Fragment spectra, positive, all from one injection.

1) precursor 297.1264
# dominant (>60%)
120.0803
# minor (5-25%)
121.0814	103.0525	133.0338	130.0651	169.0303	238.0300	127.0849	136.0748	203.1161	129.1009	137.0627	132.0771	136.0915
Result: Ion C14H21N2O3S+, likely [M+H]+ of C14H20N2O3S; structure open. Class: Carboxylic acids and derivatives. It comes off at 2.6 min.

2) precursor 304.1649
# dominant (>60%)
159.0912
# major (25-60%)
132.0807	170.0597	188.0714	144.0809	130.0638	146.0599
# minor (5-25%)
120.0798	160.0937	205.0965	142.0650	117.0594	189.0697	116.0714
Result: [M+H]+ of C16H21N3O3; a weak lead is tryptophylvaline, CC(C)C(NC(=O)C(N)Cc1c[nH]c2ccccc12)C(=O)O or something close to it. Class: Carboxylic acids and derivatives. It comes off at 2.9 min.
Structure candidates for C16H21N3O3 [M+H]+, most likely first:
- tryptophylvaline, CC(C)C(NC(=O)C(N)Cc1c[nH]c2ccccc12)C(=O)O: 67%
- other: 33%

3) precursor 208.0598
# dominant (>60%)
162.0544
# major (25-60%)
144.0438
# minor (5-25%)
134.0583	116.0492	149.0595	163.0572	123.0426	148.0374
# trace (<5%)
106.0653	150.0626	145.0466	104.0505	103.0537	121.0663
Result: Tentative formulas, best first: C10H10NO4+, score 0.91. Top candidate: [M+H]+ of C10H9NO4. Mass differences fit CH2O2 to 162.0544, CH2O2 + H2O to 144.0438, C2H2O3 to 134.0583. Fragments with one fitting formula: 116.0492 C8H6N+. It comes off at 2.4 min.

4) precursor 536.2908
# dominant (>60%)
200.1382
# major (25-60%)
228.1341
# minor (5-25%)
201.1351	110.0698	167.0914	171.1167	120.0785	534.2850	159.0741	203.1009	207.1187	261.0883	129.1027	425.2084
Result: Fragments with one fitting formula: 171.1167 C13H15+. It comes off at 2.7 min.

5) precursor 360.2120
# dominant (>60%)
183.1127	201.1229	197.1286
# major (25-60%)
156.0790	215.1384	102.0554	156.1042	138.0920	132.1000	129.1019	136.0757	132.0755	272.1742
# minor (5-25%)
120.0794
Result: Assigned ions: 215.1384 C10H19N2O3+, 201.1229 C9H17N2O3+, 197.1286 C10H17N2O2+, 183.1127 C9H15N2O2+. Best ion formula, uncertain: C16H30N3O6+. It comes off at 2.5 min.
Structure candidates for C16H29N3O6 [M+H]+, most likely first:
- Glu-Val-Leu, CC(C)CC(NC(=O)C(NC(=O)C(N)CCC(=O)O)C(C)C)C(=O)O: 15%
- Leu-Glu-Val, CC(C)CC(N)C(=O)NC(CCC(=O)O)C(=O)NC(C(=O)O)C(C)C: 8%
- Ile-Glu-Val, CCC(C)C(N)C(=O)NC(CCC(=O)O)C(=O)NC(C(=O)O)C(C)C: 7%
- Val-Glu-Leu, CC(C)CC(NC(=O)C(CCC(=O)O)NC(=O)C(N)C(C)C)C(=O)O: 5%
- Val-Glu-Ile, CCC(C)C(NC(=O)C(CCC(=O)O)NC(=O)C(N)C(C)C)C(=O)O: 4%
- other: 61%

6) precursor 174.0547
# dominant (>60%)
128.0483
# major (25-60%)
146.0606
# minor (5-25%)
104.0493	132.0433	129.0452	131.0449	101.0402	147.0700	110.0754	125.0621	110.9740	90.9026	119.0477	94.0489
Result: Assigned ions: 146.0606 C9H8NO+, 128.0483 C9H6N+. Ion C10H8NO2+, likely [M+H]+ of C10H7NO2; structure open. It comes off at 2.9 min.
Structure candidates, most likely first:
- 1-Nitroso-2-naphthol, O=Nc1c(O)ccc2ccccc12 as [M+H]+: 11%
- (2-oxo-2,3-dihydro-1H-indol-3-yl)acetic acid, O=C(O)CC1C(O)=Nc2ccccc21 as [M+H-H2O]+: 9%
- 2-quinolinecarboxylic acid, O=C(O)c1ccc2ccccc2n1 as [M+H]+: 7%
- other: 73%

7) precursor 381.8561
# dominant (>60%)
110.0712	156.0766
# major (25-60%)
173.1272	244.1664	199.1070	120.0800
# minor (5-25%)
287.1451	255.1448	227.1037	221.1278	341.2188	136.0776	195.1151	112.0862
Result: Fragments with one fitting formula: 120.0800 C8H10N+, 112.0862 C5H10N3+. It comes off at 2.8 min.

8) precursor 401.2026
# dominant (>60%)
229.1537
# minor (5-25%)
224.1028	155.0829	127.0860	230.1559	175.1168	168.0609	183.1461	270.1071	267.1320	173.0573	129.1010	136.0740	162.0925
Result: Ion C17H29N4O7+, likely [M+H]+ of C17H28N4O7; structure open. It comes off at 2.5 min.
Structure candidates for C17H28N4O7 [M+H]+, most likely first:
- CC(C)CC(NC(=O)C1CCCN1C(=O)CNC(=O)C(N)CC(=O)O)C(=O)O (in silico): 6%
- CCC(C)C(NC(=O)C1CCCN1C(=O)CNC(=O)C(N)CC(=O)O)C(=O)O (in silico): 3%
- CCC(C)C(NC(=O)C1CCCN1C(=O)C(CC(=O)O)NC(=O)CN)C(=O)O (in silico): 3%
- other: 88%

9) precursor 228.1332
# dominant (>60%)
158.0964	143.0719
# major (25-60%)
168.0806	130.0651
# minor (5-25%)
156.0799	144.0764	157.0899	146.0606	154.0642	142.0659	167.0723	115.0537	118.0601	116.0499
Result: Unassigned. It comes off at 2.4 min.

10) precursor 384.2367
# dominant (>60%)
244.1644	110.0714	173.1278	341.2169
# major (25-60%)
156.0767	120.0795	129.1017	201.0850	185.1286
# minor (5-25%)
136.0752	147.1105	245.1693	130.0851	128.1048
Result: Fragments with one fitting formula: 173.1278 C8H17N2O2+, 136.0752 C8H10NO+, 129.1017 C6H13N2O+. It comes off at 2.8 min.

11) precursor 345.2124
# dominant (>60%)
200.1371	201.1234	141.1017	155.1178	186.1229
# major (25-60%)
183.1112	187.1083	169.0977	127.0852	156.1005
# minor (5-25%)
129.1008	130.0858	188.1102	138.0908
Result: Ion C15H29N4O5+, likely [M+H]+ of C15H28N4O5; structure open. A better scan would help confirm this. It comes off at 2.4 min.
Structure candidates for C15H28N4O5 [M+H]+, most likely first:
- Asn-Val-Leu, CC(C)CC(NC(=O)C(NC(=O)C(N)CC(N)=O)C(C)C)C(=O)O: 17%
- Asn-Val-Ile, CCC(C)C(NC(=O)C(NC(=O)C(N)CC(N)=O)C(C)C)C(=O)O: 5%
- other: 78%

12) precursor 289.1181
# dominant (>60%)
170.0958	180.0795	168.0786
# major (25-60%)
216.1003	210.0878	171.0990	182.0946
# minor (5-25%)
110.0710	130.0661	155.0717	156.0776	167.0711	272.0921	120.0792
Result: Ion C15H17N2O4+, likely [M+H]+ of C15H16N2O4; structure open. It comes off at 2.8 min.

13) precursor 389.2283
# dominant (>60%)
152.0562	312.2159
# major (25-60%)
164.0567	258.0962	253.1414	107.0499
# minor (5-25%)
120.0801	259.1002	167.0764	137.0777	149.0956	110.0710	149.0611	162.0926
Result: Fragments with one fitting formula: 149.0956 C10H13O+, 120.0801 C8H10N+, 110.0710 C5H8N3+. It comes off at 2.6 min.

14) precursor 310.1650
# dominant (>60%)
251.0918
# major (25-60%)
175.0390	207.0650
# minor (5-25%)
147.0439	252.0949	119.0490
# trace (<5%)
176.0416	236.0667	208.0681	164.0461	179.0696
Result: Peaks explained: 207.0650 C11H11O4+, 147.0439 C9H7O2+, 119.0490 C8H7O+. The ion is C16H24NO5+. It comes off at 3.0 min.

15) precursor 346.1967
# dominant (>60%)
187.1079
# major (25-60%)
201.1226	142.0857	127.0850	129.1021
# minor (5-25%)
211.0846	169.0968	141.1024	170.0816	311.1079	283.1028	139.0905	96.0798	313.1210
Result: Fragment formulas: 201.1226 C9H17N2O3+, 187.1079 C8H15N2O3+, 142.0857 C7H12NO2+. Best ion formula, uncertain: C15H28N3O6+. It comes off at 2.7 min.
Structure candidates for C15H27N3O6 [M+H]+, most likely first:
- Asp-Val-Leu, CC(C)CC(NC(=O)C(NC(=O)C(N)CC(=O)O)C(C)C)C(=O)O: 9%
- Leu-Asp-Val, CC(C)CC(N)C(=O)NC(CC(=O)O)C(=O)NC(C(=O)O)C(C)C: 8%
- Val-Asp-Ile, CCC(C)C(NC(=O)C(CC(=O)O)NC(=O)C(N)C(C)C)C(=O)O: 4%
- other: 79%

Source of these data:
Listed for the study as a whole: Homo sapiens, Rattus norvegicus
Mass spectrometer: maXis
Preparation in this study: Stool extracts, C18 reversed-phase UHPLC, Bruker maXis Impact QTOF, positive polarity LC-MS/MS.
Material: stool
Method: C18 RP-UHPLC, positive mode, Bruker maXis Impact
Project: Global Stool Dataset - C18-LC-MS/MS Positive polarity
Tags: Stool
